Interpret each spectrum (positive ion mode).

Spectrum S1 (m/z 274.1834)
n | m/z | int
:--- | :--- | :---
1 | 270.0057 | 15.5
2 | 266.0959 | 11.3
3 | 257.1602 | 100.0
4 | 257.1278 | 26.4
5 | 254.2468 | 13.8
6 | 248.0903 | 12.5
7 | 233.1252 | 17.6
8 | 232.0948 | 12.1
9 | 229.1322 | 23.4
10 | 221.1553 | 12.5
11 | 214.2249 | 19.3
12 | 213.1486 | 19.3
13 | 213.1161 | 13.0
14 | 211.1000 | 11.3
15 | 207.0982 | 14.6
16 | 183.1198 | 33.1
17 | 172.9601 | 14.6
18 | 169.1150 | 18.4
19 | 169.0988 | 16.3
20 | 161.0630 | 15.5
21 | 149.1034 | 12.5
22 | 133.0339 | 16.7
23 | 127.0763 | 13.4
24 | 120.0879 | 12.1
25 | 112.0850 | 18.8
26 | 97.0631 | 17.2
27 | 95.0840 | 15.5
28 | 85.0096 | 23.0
Ion formula C14H28NO2S+; adduct and structure open. This scan alone may not settle the call. Some main peaks are unassigned, so the spectrum may be mixed. Retention 276 s.

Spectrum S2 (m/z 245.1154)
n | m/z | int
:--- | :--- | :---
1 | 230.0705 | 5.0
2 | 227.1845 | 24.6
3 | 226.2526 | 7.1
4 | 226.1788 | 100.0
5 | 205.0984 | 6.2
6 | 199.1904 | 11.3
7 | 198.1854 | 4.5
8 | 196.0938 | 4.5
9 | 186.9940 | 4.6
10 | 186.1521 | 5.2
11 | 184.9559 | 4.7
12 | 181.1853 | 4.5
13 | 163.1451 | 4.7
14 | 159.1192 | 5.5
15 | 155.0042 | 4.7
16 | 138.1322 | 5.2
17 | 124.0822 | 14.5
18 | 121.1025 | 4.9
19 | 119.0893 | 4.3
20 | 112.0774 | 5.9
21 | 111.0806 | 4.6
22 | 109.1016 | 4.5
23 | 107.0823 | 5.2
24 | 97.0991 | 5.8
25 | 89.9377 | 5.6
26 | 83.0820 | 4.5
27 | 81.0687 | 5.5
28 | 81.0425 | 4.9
Tentative composition C13H18NaO3+. This scan alone may not settle the call. Some main peaks are unassigned, so the spectrum may be mixed. Retention 266 s.

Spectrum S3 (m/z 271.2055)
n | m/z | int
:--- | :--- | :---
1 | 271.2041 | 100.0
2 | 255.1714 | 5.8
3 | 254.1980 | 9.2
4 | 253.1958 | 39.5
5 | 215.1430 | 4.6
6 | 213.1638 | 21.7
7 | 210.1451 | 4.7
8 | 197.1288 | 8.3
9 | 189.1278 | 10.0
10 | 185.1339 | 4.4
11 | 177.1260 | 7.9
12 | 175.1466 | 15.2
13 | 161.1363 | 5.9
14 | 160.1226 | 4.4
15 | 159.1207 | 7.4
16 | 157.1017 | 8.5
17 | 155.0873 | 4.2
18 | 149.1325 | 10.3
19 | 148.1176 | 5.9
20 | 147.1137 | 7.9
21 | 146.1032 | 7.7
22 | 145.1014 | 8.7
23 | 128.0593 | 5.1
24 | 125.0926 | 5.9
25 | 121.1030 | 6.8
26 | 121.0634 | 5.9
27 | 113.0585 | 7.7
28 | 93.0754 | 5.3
Ion formula C19H27O+; adduct and structure open. Retention 262 s.

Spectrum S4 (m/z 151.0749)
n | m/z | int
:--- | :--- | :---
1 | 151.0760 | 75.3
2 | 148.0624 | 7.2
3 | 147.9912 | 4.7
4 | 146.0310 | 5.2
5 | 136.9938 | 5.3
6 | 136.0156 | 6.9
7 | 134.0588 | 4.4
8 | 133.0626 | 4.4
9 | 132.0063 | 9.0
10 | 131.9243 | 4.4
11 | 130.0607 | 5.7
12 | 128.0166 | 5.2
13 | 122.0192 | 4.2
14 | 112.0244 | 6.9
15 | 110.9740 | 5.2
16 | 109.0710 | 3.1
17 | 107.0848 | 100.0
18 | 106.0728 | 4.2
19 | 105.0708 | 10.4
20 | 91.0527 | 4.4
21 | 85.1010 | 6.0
C9H11O2+; most likely C9H10O2 as [M+H]+. No structure assigned. This scan alone may not settle the call. Retention 247 s.
Structure candidates for C9H10O2 [M+H]+, most likely first: 3,5-dimethylbenzoic acid, Cc1cc(C)cc(C(=O)O)c1: 0.30; 3,4-Dimethylbenzoic acid, Cc1ccc(C(=O)O)cc1C: 0.16; 2,3-dimethylbenzoic acid, Cc1cccc(C(=O)O)c1C: 0.08; none of these: 0.46
Peaks: m/z 107.0848 C8H11+ (loss of CO2); m/z 151.0760 precursor

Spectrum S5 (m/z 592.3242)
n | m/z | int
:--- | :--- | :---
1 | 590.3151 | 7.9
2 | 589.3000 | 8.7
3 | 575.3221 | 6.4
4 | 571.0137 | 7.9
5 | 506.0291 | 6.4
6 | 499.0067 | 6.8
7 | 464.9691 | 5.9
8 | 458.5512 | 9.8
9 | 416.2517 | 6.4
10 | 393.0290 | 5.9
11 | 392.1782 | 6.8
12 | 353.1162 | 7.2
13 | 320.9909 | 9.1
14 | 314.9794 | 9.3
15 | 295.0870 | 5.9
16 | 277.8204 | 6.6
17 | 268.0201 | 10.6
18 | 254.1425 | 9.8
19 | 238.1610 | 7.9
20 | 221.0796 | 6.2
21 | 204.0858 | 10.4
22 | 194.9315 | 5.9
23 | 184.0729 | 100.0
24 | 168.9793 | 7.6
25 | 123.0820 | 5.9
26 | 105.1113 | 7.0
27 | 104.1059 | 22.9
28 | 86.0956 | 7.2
C28H51NO10P+; most likely C28H50NO10P as [M+H]+. No structure assigned. Class: Fatty Acyls. Retention 275 s.
Structure candidates for C28H50NO10P [M+H]+, most likely first: 2-(prostaglandin H2)-glycero-3-phosphocholine, CCCCCC(O)C=CC1C2CC(OO2)C1CC=CCCCC(=O)OC(CO)COP(=O)([O-])OCC[N+](C)(C)C: 0.39; 2-(prostaglandin E2)-glycero-3-phosphocholine, CCCCCC(O)C=CC1C(O)CC(=O)C1CC=CCCCC(=O)OC(CO)COP(=O)([O-])OCC[N+](C)(C)C: 0.29; none of these: 0.32
Peaks: m/z 86.0956 C5H12N+; m/z 104.1059 C5H14NO+; m/z 184.0729 C5H15NO4P+; m/z 194.9315 C3O8P+; m/z 204.0858 C8H14NO5+; m/z 221.0796 C12H13O4+

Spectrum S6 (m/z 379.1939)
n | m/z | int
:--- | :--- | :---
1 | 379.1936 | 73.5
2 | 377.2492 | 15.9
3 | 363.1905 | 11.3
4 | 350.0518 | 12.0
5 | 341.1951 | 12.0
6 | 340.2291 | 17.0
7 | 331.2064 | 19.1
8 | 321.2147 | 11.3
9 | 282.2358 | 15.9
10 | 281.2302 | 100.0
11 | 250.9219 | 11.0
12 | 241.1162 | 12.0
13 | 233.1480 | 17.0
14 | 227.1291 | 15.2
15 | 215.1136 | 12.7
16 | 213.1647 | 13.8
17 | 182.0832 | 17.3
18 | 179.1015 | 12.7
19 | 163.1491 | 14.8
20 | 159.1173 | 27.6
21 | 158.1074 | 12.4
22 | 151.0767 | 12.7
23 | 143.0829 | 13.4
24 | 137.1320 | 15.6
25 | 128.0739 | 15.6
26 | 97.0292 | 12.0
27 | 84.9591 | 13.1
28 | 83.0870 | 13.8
Tentative composition C21H31O4S+. This scan alone may not settle the call. Some main peaks are unassigned, so the spectrum may be mixed. Retention 242 s.

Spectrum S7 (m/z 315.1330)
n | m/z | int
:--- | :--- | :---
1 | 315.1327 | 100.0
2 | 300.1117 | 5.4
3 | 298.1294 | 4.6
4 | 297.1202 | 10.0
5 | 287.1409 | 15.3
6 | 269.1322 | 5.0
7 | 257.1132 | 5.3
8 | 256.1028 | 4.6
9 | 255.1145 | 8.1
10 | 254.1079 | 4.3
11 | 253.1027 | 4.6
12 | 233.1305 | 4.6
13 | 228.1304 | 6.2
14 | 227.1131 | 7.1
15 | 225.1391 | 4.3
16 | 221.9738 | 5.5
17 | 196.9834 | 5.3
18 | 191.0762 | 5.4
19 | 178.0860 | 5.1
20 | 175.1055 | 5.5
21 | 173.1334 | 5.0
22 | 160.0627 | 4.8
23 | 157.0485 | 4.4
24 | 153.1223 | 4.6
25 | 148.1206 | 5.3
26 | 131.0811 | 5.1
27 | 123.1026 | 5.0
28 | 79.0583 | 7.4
Ion formula C17H19N2O4+; adduct and structure open. This scan alone may not settle the call. Retention 263 s.

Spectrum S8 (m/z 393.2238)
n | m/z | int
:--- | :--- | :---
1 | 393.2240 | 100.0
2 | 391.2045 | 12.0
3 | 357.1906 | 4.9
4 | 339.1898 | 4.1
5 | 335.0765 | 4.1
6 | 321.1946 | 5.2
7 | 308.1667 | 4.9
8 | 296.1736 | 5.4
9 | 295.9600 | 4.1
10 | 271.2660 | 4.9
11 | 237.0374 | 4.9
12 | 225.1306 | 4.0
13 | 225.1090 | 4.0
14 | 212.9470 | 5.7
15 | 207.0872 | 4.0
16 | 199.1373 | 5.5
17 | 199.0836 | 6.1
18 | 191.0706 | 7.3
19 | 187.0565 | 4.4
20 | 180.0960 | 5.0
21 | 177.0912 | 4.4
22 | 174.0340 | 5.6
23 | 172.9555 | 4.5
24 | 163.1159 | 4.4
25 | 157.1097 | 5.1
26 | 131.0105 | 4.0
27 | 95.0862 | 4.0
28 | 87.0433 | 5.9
No annotation. Retention 277 s.

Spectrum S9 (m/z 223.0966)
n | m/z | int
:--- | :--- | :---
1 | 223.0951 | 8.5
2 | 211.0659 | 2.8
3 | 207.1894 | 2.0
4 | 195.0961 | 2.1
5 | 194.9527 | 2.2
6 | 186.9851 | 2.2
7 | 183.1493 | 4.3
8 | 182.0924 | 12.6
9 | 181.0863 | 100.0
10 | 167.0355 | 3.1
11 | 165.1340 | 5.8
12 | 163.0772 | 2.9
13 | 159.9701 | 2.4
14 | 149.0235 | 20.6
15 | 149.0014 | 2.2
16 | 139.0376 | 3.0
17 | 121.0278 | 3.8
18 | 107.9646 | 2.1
C12H15O4+; most likely C12H14O4 as [M+H]+. No structure assigned. This scan alone may not settle the call. Retention 273 s.
Peaks: m/z 149.0235 C8H5O3+ (loss of C4H10O); m/z 181.0863 C10H13O3+ (loss of C2H2O); m/z 223.0951 precursor

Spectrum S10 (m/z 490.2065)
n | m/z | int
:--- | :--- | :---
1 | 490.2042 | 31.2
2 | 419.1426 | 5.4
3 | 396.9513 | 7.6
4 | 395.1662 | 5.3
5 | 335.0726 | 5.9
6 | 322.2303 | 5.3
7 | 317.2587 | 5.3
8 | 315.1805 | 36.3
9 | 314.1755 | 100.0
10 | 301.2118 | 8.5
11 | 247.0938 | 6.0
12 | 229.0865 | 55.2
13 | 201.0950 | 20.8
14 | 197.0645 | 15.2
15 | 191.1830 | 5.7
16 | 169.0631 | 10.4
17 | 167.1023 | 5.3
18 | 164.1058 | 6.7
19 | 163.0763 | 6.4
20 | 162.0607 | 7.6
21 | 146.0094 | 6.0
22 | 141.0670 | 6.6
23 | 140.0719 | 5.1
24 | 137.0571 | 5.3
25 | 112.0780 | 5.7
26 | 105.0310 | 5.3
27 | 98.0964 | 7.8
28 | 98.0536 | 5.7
Tentative composition C25H32NO9+. Retention 259 s.

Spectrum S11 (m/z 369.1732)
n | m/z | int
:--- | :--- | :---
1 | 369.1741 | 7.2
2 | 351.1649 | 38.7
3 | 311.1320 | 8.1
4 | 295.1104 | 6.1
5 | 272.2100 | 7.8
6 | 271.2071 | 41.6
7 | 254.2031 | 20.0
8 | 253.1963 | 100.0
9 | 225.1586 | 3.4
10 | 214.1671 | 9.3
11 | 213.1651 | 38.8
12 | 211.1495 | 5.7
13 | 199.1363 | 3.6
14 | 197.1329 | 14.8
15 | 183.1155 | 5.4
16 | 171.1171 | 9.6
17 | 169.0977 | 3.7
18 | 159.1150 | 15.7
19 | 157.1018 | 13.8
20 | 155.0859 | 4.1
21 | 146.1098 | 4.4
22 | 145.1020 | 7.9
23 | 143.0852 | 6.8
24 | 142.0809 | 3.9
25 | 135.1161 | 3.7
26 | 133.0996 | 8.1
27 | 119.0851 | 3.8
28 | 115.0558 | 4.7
Ion formula C19H29O5S+; adduct and structure open. This scan alone may not settle the call. Retention 261 s.

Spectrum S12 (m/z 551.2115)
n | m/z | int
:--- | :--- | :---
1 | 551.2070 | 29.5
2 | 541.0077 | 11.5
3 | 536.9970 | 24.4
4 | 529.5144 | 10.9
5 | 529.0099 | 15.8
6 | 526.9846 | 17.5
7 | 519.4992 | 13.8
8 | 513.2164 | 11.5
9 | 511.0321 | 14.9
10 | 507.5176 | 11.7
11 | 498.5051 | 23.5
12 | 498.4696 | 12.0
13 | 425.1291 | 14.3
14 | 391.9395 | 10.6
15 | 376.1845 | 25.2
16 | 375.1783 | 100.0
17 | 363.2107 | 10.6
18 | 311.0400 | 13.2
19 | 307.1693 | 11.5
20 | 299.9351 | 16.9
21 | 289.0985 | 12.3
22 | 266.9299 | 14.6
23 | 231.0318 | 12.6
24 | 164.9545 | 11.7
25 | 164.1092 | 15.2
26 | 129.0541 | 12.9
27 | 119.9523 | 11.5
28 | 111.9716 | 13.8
Tentative composition C25H36NaO12+. This scan alone may not settle the call. Some main peaks are unassigned, so the spectrum may be mixed. Retention 244 s.

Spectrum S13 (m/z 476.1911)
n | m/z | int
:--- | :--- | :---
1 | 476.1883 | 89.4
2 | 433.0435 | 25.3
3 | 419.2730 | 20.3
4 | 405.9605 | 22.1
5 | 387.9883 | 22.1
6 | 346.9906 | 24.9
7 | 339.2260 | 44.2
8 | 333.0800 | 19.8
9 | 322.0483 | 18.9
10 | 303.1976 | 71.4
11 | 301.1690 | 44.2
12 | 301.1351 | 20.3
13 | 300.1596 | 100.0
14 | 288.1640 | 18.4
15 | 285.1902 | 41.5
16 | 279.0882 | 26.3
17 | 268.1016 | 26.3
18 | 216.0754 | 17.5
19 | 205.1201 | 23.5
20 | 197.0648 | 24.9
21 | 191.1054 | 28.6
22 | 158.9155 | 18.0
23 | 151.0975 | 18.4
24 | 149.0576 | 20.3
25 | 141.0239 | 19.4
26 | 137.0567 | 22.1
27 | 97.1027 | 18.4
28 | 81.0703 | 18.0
Tentative composition C24H30NO9+. Retention 242 s.

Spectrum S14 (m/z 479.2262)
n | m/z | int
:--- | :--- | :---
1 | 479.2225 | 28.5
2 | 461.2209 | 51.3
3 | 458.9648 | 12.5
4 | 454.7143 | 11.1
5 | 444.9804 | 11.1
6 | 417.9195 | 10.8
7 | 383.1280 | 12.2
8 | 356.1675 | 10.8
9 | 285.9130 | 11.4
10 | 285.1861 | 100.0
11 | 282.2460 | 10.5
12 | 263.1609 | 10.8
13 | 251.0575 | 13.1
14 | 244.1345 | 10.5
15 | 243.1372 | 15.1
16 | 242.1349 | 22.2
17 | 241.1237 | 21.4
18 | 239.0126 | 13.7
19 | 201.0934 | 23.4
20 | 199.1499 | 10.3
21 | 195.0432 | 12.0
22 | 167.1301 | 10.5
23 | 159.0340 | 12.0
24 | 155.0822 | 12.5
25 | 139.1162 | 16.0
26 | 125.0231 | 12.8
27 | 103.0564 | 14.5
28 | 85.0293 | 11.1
Tentative composition C25H35O9+. This scan alone may not settle the call. Retention 246 s.

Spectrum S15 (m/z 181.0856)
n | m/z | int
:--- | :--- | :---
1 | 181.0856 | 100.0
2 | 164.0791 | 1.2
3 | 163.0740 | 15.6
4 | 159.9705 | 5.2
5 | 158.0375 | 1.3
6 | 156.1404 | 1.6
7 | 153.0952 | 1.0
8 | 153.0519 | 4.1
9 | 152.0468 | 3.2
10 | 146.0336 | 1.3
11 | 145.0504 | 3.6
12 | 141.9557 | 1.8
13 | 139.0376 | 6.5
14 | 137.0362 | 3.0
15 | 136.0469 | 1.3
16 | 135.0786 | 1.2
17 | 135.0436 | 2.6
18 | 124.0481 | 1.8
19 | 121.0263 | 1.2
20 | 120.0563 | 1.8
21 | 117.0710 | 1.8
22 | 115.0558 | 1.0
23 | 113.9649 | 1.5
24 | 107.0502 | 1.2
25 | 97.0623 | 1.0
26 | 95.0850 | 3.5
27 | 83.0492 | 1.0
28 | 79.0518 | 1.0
Ion formula C10H13O3+; adduct and structure open. Retention 271 s.

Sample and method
Source: Homo sapiens
Mass spectrometer: maXis 4G
Preparation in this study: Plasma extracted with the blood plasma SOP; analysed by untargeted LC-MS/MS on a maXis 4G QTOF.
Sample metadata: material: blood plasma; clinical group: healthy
Project: Nobel twin study blood plasma
Repository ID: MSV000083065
